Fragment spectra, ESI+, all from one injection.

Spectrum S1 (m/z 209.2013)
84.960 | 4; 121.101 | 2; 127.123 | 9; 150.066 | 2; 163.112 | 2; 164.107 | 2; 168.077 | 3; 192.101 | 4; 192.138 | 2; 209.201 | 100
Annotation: Low-mass fragments fit 127.123 C7H15N2+, 121.101 C9H13+. No formula scored well. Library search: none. RT = 5.4 min

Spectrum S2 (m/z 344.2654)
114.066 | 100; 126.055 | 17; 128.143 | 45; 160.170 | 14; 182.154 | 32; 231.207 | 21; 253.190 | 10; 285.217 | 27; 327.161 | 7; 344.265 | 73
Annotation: Low-mass fragments fit 160.170 C9H22NO+, 128.143 C8H18N+, 126.055 C6H8NO2+, 114.066 C4H8N3O+. No formula scored well. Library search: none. RT = 5.4 min

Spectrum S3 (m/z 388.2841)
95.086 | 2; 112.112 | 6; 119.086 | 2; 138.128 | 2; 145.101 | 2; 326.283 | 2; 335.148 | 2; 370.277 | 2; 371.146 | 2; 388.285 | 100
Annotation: Low-mass fragments fit 145.101 C11H13+, 138.128 C9H16N+, 119.086 C9H11+, 112.112 C7H14N+, 95.086 C7H11+. No formula scored well. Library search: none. RT = 5.5 min

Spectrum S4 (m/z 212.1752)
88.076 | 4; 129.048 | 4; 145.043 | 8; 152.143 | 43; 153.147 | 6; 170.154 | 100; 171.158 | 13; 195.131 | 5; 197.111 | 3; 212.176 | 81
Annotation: Low-mass fragments fit 170.154 C10H20NO+, 152.143 C10H18N+. No formula scored well. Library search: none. RT = 5.5 min

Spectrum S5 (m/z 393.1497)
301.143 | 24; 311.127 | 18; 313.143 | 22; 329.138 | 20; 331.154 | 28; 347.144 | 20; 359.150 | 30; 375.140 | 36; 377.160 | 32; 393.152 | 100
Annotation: Likely metal adduct ion. RT = 5.5 min

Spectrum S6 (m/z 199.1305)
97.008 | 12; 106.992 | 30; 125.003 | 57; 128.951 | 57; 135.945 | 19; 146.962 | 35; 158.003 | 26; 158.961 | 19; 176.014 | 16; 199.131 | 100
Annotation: No formula scored well. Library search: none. RT = 5.5 min

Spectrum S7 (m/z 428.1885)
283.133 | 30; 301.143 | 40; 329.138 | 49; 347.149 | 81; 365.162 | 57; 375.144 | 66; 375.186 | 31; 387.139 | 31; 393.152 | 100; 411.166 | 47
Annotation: No formula scored well. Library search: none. RT = 5.5 min

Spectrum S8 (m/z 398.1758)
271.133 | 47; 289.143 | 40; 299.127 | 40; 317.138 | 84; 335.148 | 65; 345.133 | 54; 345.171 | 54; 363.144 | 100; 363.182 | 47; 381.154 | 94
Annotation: No formula scored well. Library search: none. RT = 5.5 min

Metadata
Source given for the study: environmental samples
Instrument: Q Exactive
Preparation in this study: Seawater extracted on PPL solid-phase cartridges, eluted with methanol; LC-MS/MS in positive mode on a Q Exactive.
Material: seawater dissolved organic matter
Extract: PPL solid-phase extraction
Method: positive mode
Dataset: Marine DOM Hawaii K-Bay Survey
Keywords: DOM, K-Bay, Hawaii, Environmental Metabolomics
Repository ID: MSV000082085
